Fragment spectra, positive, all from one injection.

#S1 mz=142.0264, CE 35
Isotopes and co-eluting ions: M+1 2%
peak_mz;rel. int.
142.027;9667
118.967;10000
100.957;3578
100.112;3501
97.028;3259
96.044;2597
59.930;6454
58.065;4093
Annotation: Likely inorganic or metal-containing ion. Confidence 0.80. Eluted at 9.1 min.

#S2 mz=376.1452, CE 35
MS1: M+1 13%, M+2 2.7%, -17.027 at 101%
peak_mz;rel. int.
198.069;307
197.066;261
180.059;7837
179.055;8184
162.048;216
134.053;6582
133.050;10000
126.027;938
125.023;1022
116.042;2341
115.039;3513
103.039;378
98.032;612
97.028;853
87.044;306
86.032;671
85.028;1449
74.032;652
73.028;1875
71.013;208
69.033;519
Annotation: [M+NH4]+ of C12H22O12; probably Lactobionic acid, O=C(O)C(O)C(O)C(OC1OC(CO)C(O)C(O)C1O)C(O)CO or a near isomer. Confidence 0.72. Eluted at 9.0 min.
Possible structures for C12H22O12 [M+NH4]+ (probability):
Lactobionic acid, O=C(O)C(O)C(O)C(OC1OC(CO)C(O)C(O)C1O)C(O)CO: 72%
O=C(O)C(O)C(O)C(OC1OC(O)C(CO)C(O)C1O)C(O)CO: 3%
not listed: 25%

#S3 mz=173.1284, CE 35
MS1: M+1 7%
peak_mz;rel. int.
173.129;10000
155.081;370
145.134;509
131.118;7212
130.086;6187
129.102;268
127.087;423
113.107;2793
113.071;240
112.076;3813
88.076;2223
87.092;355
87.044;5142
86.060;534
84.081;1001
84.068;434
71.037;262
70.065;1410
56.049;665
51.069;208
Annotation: Peaks explained: 131.118 C6H15N2O+, 130.086 C6H12NO2+, 113.107 C6H13N2+, 112.076 C6H10NO+, 88.076 C4H10NO+, 87.044 C4H7O2+. [M+H]+ of C8H16N2O2; a weak lead is 1-[4-(2-hydroxyethyl)piperazin-1-yl]ethanone, CC(=O)N1CCN(CCO)CC1 or something close to it. Confidence 0.51. Eluted at 9.1 min.
Possible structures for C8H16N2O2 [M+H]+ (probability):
1-[4-(2-hydroxyethyl)piperazin-1-yl]ethanone, CC(=O)N1CCN(CCO)CC1: 40%
2-piperazin-1-ylethyl acetate, CC(=O)OCCN1CCNCC1: 11%
not listed: 49%

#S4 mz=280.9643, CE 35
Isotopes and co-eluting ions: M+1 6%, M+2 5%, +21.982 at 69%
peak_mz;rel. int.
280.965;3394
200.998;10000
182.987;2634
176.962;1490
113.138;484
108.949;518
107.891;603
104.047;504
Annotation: Candidate ion formulas, none certain: C4H11O8P2S+, score 0.24. Neutral losses: HPO3 to 200.998, H3PO4 to 182.987. Eluted at 9.0 min.

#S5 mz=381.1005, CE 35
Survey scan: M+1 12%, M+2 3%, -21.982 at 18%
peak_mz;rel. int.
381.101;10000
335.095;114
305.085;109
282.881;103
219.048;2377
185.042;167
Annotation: Fragments: 219.048 C6H12NaO7+, 185.042 C6H10NaO5+. [M+Na]+ of C12H22O12; a weak lead is Lactobionic acid, O=C(O)C(O)C(O)C(OC1OC(CO)C(O)C(O)C1O)C(O)CO or something close to it. Confidence 0.51. Eluted at 9.0 min.
Possible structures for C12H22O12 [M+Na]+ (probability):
Lactobionic acid, O=C(O)C(O)C(O)C(OC1OC(CO)C(O)C(O)C1O)C(O)CO: 51%
melibionic acid, O=C(O)C(O)C(O)C(O)C(O)COC1OC(CO)C(O)C(O)C1O: 5%
not listed: 44%

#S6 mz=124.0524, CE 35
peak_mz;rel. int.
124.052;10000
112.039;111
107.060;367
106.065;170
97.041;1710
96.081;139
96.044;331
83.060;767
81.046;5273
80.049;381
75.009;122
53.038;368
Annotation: Neutral losses: HCN to 97.041, HNCO to 81.046. By mass alone: 96.044 C5H6NO+, 80.049 C5H6N+, 53.038 C4H5+. The spectrum may be mixed. Eluted at 9.0 min.

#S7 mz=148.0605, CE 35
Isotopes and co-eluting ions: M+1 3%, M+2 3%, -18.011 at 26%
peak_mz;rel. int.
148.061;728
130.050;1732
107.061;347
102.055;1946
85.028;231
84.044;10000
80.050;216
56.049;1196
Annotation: Assigned ions: 130.050 C5H8NO3+, 102.055 C4H8NO2+, 84.044 C4H6NO+, 56.049 C3H6N+. [M+H]+ of C5H9NO4; best candidate, uncertain: glutamic acid, NC(CCC(=O)O)C(=O)O. Confidence 0.70. Eluted at 8.9 min.
Possible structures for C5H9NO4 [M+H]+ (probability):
glutamic acid, NC(CCC(=O)O)C(=O)O: 70%
not listed: 30%

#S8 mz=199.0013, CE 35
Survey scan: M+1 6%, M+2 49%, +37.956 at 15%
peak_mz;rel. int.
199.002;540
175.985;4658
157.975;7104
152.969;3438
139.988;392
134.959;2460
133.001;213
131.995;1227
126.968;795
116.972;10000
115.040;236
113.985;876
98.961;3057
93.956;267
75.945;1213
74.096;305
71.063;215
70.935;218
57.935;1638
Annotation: Likely inorganic or metal-containing ion. Confidence 0.80. Eluted at 8.9 min.

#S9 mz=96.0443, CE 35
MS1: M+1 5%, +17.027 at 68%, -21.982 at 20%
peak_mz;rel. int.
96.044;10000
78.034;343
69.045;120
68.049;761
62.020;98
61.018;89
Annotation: Composition C5H6NO+; not identified further. A better scan would help confirm this. Confidence 0.98. Eluted at 9.0 min.

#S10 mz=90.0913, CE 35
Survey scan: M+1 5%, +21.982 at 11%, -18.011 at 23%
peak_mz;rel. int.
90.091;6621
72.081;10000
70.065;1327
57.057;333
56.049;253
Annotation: [M+H]+ of C4H11NO; best candidate, uncertain: Dimethylethanolamine, CN(C)CCO. Confidence 0.67. Eluted at 9.0 min.
Possible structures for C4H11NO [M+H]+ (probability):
Dimethylethanolamine, CN(C)CCO: 67%
not listed: 33%

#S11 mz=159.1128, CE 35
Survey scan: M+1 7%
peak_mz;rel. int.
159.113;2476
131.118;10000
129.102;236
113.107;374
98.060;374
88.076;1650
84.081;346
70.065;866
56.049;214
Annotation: Assigned ions: 131.118 C6H15N2O+, 88.076 C4H10NO+. [M+H]+ of C7H14N2O2, probably 4-(2-hydroxyethyl)piperazine-1-carbaldehyde, O=CN1CCN(CCO)CC1. Class: Diazinanes. Confidence 0.74. Eluted at 9.0 min.
Possible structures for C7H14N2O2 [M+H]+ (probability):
4-(2-hydroxyethyl)piperazine-1-carbaldehyde, O=CN1CCN(CCO)CC1: 74%
1-(2-hydroxyethyl)-3-methylpiperazin-2-one, CC1NCCN(CCO)C1=O: 3%
not listed: 23%

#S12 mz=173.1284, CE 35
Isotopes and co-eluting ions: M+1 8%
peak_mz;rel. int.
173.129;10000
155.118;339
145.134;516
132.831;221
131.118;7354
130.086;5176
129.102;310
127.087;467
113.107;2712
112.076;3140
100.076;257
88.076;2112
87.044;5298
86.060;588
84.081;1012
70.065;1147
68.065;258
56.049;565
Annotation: Main product ions: 131.118 C6H15N2O+, 130.086 C6H12NO2+, 113.107 C6H13N2+, 112.076 C6H10NO+, 88.076 C4H10NO+, 87.044 C4H7O2+. [M+H]+ of C8H16N2O2; a weak lead is 1-[4-(2-hydroxyethyl)piperazin-1-yl]ethanone, CC(=O)N1CCN(CCO)CC1 or something close to it. Confidence 0.51. Eluted at 9.0 min.
Possible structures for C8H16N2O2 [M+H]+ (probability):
1-[4-(2-hydroxyethyl)piperazin-1-yl]ethanone, CC(=O)N1CCN(CCO)CC1: 40%
2-piperazin-1-ylethyl acetate, CC(=O)OCCN1CCNCC1: 11%
not listed: 49%

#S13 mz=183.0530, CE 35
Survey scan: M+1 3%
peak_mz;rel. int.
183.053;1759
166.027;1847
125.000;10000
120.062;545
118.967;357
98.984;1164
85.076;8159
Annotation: Ion C6H12KN2O2+, likely [M+K]+ of C6H12N2O2; structure open. Another ion of the same compound would help confirm this. Confidence 0.86. Eluted at 9.0 min.

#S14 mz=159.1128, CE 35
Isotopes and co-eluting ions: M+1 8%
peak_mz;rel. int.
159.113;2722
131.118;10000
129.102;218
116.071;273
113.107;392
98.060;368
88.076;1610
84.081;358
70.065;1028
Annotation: Fragments: 131.118 C6H15N2O+, 88.076 C4H10NO+, 70.065 C4H8N+. [M+H]+ of C7H14N2O2, probably 4-(2-hydroxyethyl)piperazine-1-carbaldehyde, O=CN1CCN(CCO)CC1. Confidence 0.74. Eluted at 9.0 min.
Possible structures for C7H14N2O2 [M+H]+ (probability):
4-(2-hydroxyethyl)piperazine-1-carbaldehyde, O=CN1CCN(CCO)CC1: 74%
1-(2-hydroxyethyl)-3-methylpiperazin-2-one, CC1NCCN(CCO)C1=O: 3%
not listed: 23%

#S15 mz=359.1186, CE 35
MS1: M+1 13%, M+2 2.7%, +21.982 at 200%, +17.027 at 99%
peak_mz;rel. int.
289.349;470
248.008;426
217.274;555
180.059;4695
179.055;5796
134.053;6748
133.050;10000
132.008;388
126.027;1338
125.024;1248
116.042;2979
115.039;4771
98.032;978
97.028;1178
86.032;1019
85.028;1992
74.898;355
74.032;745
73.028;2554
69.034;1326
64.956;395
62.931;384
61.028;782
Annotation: Main product ions: 179.055 C6H11O6+, 133.050 C5H9O4+, 115.039 C5H7O3+. [M+H]+ of C12H22O12; probably Lactobionic acid, O=C(O)C(O)C(O)C(OC1OC(CO)C(O)C(O)C1O)C(O)CO or a near isomer. Class: Fatty Acyls. Confidence 0.77. Eluted at 9.0 min.
Possible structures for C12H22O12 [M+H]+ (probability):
Lactobionic acid, O=C(O)C(O)C(O)C(OC1OC(CO)C(O)C(O)C1O)C(O)CO: 77%
melibionic acid, O=C(O)C(O)C(O)C(O)C(O)COC1OC(CO)C(O)C(O)C1O: 4%
not listed: 19%

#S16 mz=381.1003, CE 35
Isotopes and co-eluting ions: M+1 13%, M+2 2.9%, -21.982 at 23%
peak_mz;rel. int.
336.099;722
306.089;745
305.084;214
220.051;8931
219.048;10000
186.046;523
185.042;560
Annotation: [M+Na]+ of C12H22O12; probably Lactobionic acid, O=C(O)C(O)C(O)C(OC1OC(CO)C(O)C(O)C1O)C(O)CO or a near isomer. Confidence 0.78. Eluted at 9.0 min.
Possible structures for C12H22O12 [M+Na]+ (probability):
Lactobionic acid, O=C(O)C(O)C(O)C(OC1OC(CO)C(O)C(O)C1O)C(O)CO: 49%
melibionic acid, O=C(O)C(O)C(O)C(O)C(O)COC1OC(CO)C(O)C(O)C1O: 6%
OCC1OC(OC2C(CO)OC(O)(O)C(O)C2O)C(O)C(O)C1O: 5%
not listed: 40%

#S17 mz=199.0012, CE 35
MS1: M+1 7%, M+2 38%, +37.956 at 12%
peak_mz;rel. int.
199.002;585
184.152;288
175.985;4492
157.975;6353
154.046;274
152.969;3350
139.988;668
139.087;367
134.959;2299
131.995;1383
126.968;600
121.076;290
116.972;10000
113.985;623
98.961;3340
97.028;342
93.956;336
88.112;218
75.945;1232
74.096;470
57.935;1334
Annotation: Likely inorganic or metal-containing ion. Confidence 0.80. Eluted at 9.0 min.

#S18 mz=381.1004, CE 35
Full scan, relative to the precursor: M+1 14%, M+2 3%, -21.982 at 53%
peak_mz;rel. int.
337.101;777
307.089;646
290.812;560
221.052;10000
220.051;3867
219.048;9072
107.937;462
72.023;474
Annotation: Tentative composition C12H22NaO12+. Eluted at 9.1 min.

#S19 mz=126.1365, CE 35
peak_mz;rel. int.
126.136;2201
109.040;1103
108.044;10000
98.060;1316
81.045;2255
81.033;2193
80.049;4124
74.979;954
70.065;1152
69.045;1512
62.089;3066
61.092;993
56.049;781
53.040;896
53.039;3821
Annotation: No annotation. The spectrum may be mixed. Eluted at 9.0 min.

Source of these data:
Species: Homo sapiens
Acquired on: Thermo Orbitrap Fusion Lumos Tribrid
Sample metadata: clinical group: leukemia; method: HILIC positive mode; material: pre-infusion CD19 CAR-T cells; outcome: Long term responders; sample source: CAR-T cells
Data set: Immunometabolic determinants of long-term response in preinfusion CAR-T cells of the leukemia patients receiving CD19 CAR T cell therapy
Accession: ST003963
